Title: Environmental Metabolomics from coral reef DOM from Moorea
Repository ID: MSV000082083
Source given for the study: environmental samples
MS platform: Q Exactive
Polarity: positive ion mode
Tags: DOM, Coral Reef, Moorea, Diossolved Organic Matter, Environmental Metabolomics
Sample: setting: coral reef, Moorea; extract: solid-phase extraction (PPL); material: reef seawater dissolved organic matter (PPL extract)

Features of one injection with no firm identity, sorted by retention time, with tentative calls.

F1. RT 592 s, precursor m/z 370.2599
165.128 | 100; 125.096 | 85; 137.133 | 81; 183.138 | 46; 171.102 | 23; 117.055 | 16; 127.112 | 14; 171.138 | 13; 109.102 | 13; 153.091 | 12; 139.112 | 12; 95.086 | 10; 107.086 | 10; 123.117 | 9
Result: Low-mass fragments fit 171.138 C10H19O2+, 171.102 C9H15O3+, 165.128 C11H17O+, 139.112 C9H15O+, 137.133 C10H17+, 127.112 C8H15O+, 125.096 C8H13O+, 123.117 C9H15+, 117.055 C5H9O3+, 109.102 C8H13+, 107.086 C8H11+, 95.086 C7H11+.

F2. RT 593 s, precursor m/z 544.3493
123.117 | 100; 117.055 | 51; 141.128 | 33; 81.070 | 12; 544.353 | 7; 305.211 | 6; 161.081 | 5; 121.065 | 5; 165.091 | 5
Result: Low-mass fragments fit 161.081 C7H13O4+, 141.128 C9H17O+, 123.117 C9H15+, 121.065 C8H9O+, 117.055 C5H9O3+, 81.070 C6H9+.

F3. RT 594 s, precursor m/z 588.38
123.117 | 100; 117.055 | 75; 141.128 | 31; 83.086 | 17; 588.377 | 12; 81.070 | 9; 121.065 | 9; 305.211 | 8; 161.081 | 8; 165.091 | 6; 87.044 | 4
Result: Low-mass fragments fit 165.091 C10H13O2+, 161.081 C7H13O4+, 141.128 C9H17O+, 123.117 C9H15+, 121.065 C8H9O+, 117.055 C5H9O3+, 83.086 C6H11+, 81.070 C6H9+.

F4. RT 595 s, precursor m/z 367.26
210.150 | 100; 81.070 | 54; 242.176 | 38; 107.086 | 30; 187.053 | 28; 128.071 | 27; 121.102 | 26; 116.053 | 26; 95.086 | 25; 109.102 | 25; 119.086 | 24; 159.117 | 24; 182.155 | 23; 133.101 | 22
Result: Low-mass fragments fit 159.117 C12H15+, 133.101 C10H13+, 128.071 C6H10NO2+, 121.102 C9H13+, 119.086 C9H11+, 109.102 C8H13+, 107.086 C8H11+, 95.086 C7H11+, 81.070 C6H9+.

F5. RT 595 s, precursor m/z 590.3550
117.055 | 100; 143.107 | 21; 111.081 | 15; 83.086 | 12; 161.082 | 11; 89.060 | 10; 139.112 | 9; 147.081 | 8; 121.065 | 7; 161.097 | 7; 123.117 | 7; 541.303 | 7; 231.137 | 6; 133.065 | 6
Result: Low-mass fragments fit 161.082 C7H13O4+, 143.107 C8H15O2+, 139.112 C9H15O+, 123.117 C9H15+, 121.065 C8H9O+, 117.055 C5H9O3+, 111.081 C7H11O+, 89.060 C4H9O2+, 83.086 C6H11+.

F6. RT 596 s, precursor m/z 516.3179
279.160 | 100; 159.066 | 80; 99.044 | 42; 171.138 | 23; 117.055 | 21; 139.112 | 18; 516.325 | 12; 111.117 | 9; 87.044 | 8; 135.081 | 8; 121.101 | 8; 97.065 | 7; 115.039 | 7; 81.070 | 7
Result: Low-mass fragments fit 171.138 C10H19O2+, 159.066 C7H11O4+, 139.112 C9H15O+, 121.101 C9H13+, 117.055 C5H9O3+, 115.039 C5H7O3+, 111.117 C8H15+, 99.044 C5H7O2+, 97.065 C6H9O+, 87.044 C4H7O2+, 81.070 C6H9+.

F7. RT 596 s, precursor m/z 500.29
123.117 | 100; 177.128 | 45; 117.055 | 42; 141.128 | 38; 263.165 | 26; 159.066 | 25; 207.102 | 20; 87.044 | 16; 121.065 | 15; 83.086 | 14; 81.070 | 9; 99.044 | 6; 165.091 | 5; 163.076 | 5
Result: Low-mass fragments fit 159.066 C7H11O4+, 141.128 C9H17O+, 123.117 C9H15+, 121.065 C8H9O+, 117.055 C5H9O3+, 99.044 C5H7O2+, 87.044 C4H7O2+, 83.086 C6H11+, 81.070 C6H9+.

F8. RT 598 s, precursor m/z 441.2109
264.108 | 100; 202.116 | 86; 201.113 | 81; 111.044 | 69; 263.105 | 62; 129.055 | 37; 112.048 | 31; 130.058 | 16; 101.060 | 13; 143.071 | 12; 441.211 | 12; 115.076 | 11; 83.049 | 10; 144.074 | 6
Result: Low-mass fragments fit 143.071 C7H11O3+, 129.055 C6H9O3+, 115.076 C6H11O2+, 111.044 C6H7O2+, 101.060 C5H9O2+, 83.049 C5H7O+.

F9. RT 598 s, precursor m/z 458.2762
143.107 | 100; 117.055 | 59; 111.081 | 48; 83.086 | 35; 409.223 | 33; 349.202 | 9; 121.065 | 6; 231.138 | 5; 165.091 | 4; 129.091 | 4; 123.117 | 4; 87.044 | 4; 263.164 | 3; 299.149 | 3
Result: Low-mass fragments fit 143.107 C8H15O2+, 121.065 C8H9O+, 117.055 C5H9O3+, 111.081 C7H11O+, 83.086 C6H11+.

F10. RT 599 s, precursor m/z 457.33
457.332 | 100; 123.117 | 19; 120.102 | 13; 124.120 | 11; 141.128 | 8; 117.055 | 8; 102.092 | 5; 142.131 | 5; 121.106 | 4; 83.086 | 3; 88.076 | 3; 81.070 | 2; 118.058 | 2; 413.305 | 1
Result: Low-mass fragments fit 141.128 C9H17O+, 123.117 C9H15+, 120.102 C5H14NO2+, 117.055 C5H9O3+, 102.092 C5H12NO+, 88.076 C4H10NO+, 83.086 C6H11+, 81.070 C6H9+.

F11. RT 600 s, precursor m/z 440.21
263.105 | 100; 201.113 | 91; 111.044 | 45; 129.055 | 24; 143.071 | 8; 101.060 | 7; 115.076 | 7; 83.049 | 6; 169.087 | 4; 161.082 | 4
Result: Low-mass fragments fit 143.071 C7H11O3+, 129.055 C6H9O3+, 115.076 C6H11O2+, 111.044 C6H7O2+, 101.060 C5H9O2+, 83.049 C5H7O+.

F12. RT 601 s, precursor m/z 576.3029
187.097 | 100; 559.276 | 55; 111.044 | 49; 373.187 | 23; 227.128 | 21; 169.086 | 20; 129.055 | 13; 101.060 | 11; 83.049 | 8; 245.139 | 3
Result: Low-mass fragments fit 169.086 C9H13O3+, 129.055 C6H9O3+, 111.044 C6H7O2+, 101.060 C5H9O2+, 83.049 C5H7O+.

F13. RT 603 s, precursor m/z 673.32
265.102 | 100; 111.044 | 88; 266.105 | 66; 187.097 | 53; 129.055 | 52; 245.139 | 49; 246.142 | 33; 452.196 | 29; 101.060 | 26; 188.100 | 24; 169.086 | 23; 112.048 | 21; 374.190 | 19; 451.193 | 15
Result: Low-mass fragments fit 169.086 C9H13O3+, 129.055 C6H9O3+, 111.044 C6H7O2+, 101.060 C5H9O2+.

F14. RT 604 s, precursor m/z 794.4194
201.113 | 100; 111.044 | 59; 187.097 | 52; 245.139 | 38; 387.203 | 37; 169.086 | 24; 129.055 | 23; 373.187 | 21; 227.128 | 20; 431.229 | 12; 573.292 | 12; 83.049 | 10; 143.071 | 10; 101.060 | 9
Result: Low-mass fragments fit 169.086 C9H13O3+, 143.071 C7H11O3+, 129.055 C6H9O3+, 111.044 C6H7O2+, 101.060 C5H9O2+, 83.049 C5H7O+.

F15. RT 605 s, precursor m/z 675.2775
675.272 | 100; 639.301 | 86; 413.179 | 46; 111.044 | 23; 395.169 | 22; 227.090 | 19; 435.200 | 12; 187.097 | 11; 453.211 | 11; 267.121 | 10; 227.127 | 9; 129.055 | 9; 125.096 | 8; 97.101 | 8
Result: Low-mass fragments fit 129.055 C6H9O3+, 125.096 C8H13O+, 111.044 C6H7O2+, 97.101 C7H13+.

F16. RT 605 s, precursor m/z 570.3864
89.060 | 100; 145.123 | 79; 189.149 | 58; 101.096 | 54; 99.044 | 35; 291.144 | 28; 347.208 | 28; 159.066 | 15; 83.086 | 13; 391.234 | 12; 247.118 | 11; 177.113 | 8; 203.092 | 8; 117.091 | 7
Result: Low-mass fragments fit 159.066 C7H11O4+, 145.123 C8H17O2+, 117.091 C6H13O2+, 101.096 C6H13O+, 99.044 C5H7O2+, 89.060 C4H9O2+, 83.086 C6H11+. Possible markers: 89.060 (polyethylene glycol unit).

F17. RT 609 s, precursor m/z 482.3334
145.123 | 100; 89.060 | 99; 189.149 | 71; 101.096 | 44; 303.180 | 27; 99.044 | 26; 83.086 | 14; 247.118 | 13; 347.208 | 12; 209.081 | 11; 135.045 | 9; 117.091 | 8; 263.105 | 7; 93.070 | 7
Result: Low-mass fragments fit 145.123 C8H17O2+, 117.091 C6H13O2+, 101.096 C6H13O+, 99.044 C5H7O2+, 93.070 C7H9+, 89.060 C4H9O2+, 83.086 C6H11+. Possible markers: 89.060 (polyethylene glycol unit).

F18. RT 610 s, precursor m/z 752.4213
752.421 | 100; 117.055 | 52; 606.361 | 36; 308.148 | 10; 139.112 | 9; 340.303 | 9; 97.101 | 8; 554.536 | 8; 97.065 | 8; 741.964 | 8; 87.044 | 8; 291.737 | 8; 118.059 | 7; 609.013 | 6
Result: Low-mass fragments fit 139.112 C9H15O+, 117.055 C5H9O3+, 97.101 C7H13+, 97.065 C6H9O+, 87.044 C4H7O2+.

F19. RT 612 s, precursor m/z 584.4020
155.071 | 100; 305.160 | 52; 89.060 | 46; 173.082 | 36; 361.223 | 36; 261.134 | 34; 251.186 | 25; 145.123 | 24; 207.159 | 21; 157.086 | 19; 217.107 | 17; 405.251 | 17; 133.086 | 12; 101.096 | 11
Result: Low-mass fragments fit 157.086 C8H13O3+, 155.071 C8H11O3+, 145.123 C8H17O2+, 133.086 C6H13O3+, 101.096 C6H13O+, 89.060 C4H9O2+. Possible markers: 89.060 (polyethylene glycol unit).

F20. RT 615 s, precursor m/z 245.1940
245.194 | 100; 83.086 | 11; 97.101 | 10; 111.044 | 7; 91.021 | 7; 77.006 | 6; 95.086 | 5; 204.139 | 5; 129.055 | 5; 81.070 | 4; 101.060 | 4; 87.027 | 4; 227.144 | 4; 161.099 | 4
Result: Low-mass fragments fit 97.101 C7H13+, 83.086 C6H11+.

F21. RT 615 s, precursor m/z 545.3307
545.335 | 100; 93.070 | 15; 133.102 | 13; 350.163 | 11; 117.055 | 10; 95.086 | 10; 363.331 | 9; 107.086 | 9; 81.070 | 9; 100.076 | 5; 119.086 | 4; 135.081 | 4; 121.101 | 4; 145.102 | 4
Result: Low-mass fragments fit 135.081 C9H11O+, 133.102 C10H13+, 121.101 C9H13+, 119.086 C9H11+, 117.055 C5H9O3+, 107.086 C8H11+, 100.076 C5H10NO+, 95.086 C7H11+, 93.070 C7H9+, 81.070 C6H9+.

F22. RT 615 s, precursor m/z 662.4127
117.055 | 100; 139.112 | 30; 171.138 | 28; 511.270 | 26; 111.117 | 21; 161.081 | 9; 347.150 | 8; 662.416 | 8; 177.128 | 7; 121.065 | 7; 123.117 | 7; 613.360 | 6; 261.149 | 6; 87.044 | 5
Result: Low-mass fragments fit 171.138 C10H19O2+, 161.081 C7H13O4+, 139.112 C9H15O+, 123.117 C9H15+, 121.065 C8H9O+, 117.055 C5H9O3+, 111.117 C8H15+.

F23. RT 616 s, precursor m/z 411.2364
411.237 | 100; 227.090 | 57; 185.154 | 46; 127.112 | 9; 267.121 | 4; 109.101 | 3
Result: Low-mass fragments fit 127.112 C8H15O+, 109.101 C8H13+.

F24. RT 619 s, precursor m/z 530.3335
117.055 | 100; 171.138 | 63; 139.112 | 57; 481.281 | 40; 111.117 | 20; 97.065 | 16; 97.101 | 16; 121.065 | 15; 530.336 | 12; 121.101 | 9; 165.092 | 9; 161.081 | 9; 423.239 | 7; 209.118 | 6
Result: Low-mass fragments fit 171.138 C10H19O2+, 165.092 C10H13O2+, 161.081 C7H13O4+, 139.112 C9H15O+, 121.101 C9H13+, 121.065 C8H9O+, 117.055 C5H9O3+, 111.117 C8H15+, 97.101 C7H13+, 97.065 C6H9O+.

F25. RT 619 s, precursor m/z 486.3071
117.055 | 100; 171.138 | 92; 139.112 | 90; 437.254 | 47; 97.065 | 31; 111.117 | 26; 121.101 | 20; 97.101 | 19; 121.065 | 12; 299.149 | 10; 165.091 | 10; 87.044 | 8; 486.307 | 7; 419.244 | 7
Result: Low-mass fragments fit 171.138 C10H19O2+, 139.112 C9H15O+, 121.101 C9H13+, 121.065 C8H9O+, 117.055 C5H9O3+, 111.117 C8H15+, 97.101 C7H13+, 97.065 C6H9O+, 87.044 C4H7O2+.

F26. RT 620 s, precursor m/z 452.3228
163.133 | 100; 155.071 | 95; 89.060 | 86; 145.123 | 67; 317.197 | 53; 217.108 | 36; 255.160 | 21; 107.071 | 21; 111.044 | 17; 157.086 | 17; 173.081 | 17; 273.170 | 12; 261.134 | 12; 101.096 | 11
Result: Low-mass fragments fit 173.081 C8H13O4+, 163.133 C8H19O3+, 157.086 C8H13O3+, 155.071 C8H11O3+, 145.123 C8H17O2+, 111.044 C6H7O2+, 107.071 C4H11O3+, 101.096 C6H13O+, 89.060 C4H9O2+. Possible markers: 89.060 (polyethylene glycol unit).

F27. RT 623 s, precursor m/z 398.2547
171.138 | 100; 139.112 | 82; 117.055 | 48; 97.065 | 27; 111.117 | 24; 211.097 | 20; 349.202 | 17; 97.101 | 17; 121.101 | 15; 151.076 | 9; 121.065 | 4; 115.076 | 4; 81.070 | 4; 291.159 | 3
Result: Low-mass fragments fit 171.138 C10H19O2+, 139.112 C9H15O+, 121.101 C9H13+, 117.055 C5H9O3+, 111.117 C8H15+, 97.101 C7H13+, 97.065 C6H9O+.

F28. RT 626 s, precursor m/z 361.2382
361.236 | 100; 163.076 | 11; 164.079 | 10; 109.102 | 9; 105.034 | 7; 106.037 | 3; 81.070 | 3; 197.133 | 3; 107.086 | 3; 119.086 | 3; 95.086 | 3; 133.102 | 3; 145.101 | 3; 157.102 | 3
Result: Low-mass fragments fit 157.102 C12H13+, 145.101 C11H13+, 133.102 C10H13+, 119.086 C9H11+, 109.102 C8H13+, 107.086 C8H11+, 95.086 C7H11+, 81.070 C6H9+.

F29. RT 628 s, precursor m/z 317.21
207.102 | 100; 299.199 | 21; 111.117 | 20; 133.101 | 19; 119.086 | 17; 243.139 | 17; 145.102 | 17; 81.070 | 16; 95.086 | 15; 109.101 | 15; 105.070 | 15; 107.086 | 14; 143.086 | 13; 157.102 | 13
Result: Low-mass fragments fit 157.102 C12H13+, 145.102 C11H13+, 143.086 C11H11+, 133.101 C10H13+, 119.086 C9H11+, 111.117 C8H15+, 109.101 C8H13+, 107.086 C8H11+, 105.070 C8H9+, 95.086 C7H11+, 81.070 C6H9+.
